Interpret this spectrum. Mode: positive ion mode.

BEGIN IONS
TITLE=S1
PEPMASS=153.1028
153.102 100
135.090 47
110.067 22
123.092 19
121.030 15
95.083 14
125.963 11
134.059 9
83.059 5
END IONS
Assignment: Best ion formula, uncertain: C8H13N2O+. RT = 346 s

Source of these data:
Organism: Escherichia coli
Instrument: maXis 4G
Study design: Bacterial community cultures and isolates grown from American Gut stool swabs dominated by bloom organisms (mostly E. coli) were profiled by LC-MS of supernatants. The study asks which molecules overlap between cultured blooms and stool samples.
Preparation in this study: Culture supernatants from TSB overnight cultures at 37 C, solid-phase extraction (Oasis HLB, methanol elution); reverse-phase C18 UHPLC, positive-mode qTOF MS/MS (Bruker), 13 min gradient.
Material: culture supernatant
Medium: tryptic soy broth
Extract: solid-phase extraction, methanol eluate
Project: AMG Bloom Attack
